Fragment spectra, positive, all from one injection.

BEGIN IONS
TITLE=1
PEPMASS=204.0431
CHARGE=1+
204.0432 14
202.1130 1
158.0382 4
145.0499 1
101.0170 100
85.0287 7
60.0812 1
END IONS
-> Composition C6H10N3O3S+; not identified further. This scan alone may not settle the call. Confidence 0.93. Retention 3.8 min. CE 35.
Peak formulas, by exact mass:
- 85.0287: C4H5O2+
- 101.0170: C3H5N2S+
- 204.0432: precursor

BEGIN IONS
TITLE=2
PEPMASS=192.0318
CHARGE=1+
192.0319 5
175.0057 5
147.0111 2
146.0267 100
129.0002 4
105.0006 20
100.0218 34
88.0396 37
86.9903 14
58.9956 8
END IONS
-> [M+H]+ of C6H9NO4S; best candidate, uncertain: 2-methyl-1,3-thiazolidine-2,4-dicarboxylic acid, CC1(C(=O)O)NC(C(=O)O)CS1. Class: Carboxylic acids and derivatives. Confidence 0.50. Retention 7.5 min. CE 35.
Peak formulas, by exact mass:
- 58.9956: C2H3S+
- 86.9903: C3H3OS+
- 88.0396: C3H6NO2+
- 100.0218: C4H6NS+ (C2H4O4 lost)
- 105.0006: C3H5O2S+ (C3H5NO2 lost)
- 129.0002: C5H5O2S+ (CH5NO2 lost)
- 146.0267: C5H8NO2S+ (CH2O2 lost)
- 175.0057: C6H7O4S+ (NH3 lost)
- 192.0319: precursor
Structure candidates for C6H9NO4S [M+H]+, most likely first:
- 0.50 2-methyl-1,3-thiazolidine-2,4-dicarboxylic acid, CC1(C(=O)O)NC(C(=O)O)CS1
- 0.08 2-(carboxymethyl)-1,3-thiazolidine-4-carboxylic acid, O=C(O)CC1NC(C(=O)O)CS1
- 0.05 2-methyl-1,3-thiazolidine-2,5-dicarboxylic acid, CC1(C(=O)O)NCC(C(=O)O)S1
- 0.04 thiomorpholine-3,5-dicarboxylic acid, O=C(O)C1CSCC(C(=O)O)N1
- 0.33 other

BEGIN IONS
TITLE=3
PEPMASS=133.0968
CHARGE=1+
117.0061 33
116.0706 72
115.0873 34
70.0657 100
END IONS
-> Likely Ornithine, NCCCC(N)C(=O)O (C5H12N2O2, [M+H]+). Class: Carboxylic acids and derivatives. Confidence 0.81. Retention 12.8 min. CE 35.
Peak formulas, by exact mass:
- 70.0657: C4H8N+ (CH5NO2 lost)
- 115.0873: C5H11N2O+ (H2O lost)
- 116.0706: C5H10NO2+ (NH3 lost)
Structure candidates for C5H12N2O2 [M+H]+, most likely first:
- 0.81 Ornithine, NCCCC(N)C(=O)O
- 0.19 other

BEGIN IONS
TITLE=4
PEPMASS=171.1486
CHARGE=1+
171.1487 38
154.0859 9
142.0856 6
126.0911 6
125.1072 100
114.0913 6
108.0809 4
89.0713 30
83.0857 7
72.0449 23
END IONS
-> Ion C9H19N2O+, likely [M+H]+ of C9H18N2O; structure open. Confidence 0.81. The spectrum may be mixed. Retention 13.7 min. CE 35.
Peak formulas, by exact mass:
- 72.0449: C3H6NO+ (C6H13N lost)
- 83.0857: C6H11+ (C3H8N2O lost)
- 89.0713: C3H9N2O+ (C6H10 lost)
- 114.0913: C6H12NO+ (C3H7N lost)
- 125.1072: C7H13N2+ (C2H6O lost)
- 126.0911: C7H12NO+ (C2H7N lost)
- 171.1487: precursor

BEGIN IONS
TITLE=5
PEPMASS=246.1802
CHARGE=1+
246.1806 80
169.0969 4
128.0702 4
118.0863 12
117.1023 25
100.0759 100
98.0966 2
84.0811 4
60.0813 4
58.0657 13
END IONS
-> Ion C11H24N3O3+, likely [M]+ of C11H24N3O3; structure open. Class: Carboxylic acids and derivatives. Confidence 0.71. Retention 14.6 min. CE 35.
Peak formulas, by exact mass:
- 58.0657: C3H8N+
- 60.0813: C3H10N+
- 100.0759: C5H10NO+
- 117.1023: C5H13N2O+
- 118.0863: C5H12NO2+
- 246.1806: precursor
Structure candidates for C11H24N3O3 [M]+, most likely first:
- 0.22 C[N+](C)(C)CC(=O)NCCCCC(N)C(=O)O
- 0.12 C[N+](C)(C)CC(=O)NC(CCCCN)C(=O)O (in silico)
- 0.66 other

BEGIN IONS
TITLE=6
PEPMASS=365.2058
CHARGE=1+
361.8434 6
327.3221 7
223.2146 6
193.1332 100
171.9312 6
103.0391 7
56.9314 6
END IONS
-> Fragments with one fitting formula: 103.0391 C4H7O3+. Candidate ion formulas, none certain: C19H29N2O5+ 0.20. Retention 17.4 min. CE 35.

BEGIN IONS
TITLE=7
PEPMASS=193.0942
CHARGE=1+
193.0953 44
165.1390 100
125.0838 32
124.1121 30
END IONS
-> Composition C8H14N2NaO2+; not identified further. This ion alone may not settle the call. Retention 19.2 min. CE 35.

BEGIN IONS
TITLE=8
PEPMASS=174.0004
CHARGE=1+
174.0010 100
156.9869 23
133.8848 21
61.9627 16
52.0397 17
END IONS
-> Reads as inorganic or metal-containing ion. Confidence 0.65. Retention 20.7 min. CE 35.

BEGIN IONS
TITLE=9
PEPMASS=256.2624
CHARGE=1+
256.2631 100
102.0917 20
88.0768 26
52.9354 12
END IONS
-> Best ion formula, uncertain: C16H34NO+. Retention 23.3 min. CE 35.

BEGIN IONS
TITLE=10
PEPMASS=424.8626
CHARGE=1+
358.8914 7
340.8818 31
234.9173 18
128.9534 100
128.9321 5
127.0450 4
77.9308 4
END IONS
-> Reads as inorganic or metal-containing ion. Confidence 0.80. Retention 25.0 min. CE 35.

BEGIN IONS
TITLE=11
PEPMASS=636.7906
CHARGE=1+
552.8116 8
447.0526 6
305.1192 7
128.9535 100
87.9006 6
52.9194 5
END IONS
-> Reads as inorganic or metal-containing ion. Confidence 0.65. Retention 26.2 min. CE 35.

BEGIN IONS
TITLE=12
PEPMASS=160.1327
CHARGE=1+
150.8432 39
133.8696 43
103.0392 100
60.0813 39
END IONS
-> Best ion formula, uncertain: C8H18NO2+. Much of the strong signal is not assigned to this ion. Retention 26.9 min. CE 35.

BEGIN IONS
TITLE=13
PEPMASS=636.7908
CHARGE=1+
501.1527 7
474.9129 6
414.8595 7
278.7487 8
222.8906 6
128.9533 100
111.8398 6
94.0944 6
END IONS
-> Reads as inorganic or metal-containing ion. Confidence 0.65. Retention 27.1 min. CE 35.

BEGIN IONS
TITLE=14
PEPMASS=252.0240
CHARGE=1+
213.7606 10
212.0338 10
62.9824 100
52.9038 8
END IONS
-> Reads as inorganic or metal-containing ion. Confidence 0.65. Retention 27.5 min. CE 35.

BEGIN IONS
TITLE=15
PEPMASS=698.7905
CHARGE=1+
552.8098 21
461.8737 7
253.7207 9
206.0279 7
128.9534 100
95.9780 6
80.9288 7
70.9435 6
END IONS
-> Reads as inorganic or metal-containing ion. Confidence 0.65. Retention 27.8 min. CE 35.

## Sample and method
Species: Mus musculus
Acquired on: Thermo Q Exactive Orbitrap
Preparation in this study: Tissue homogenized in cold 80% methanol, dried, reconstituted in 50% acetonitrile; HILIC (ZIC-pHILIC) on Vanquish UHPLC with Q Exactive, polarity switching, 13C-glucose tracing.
Sample: material: placenta; genotype: wild type; method: HILIC, polarity switching, 13C-glucose tracing; chromatography: HILIC; SeQuant ZIC-HILIC (150 x 2.1mm,5um)
Dataset: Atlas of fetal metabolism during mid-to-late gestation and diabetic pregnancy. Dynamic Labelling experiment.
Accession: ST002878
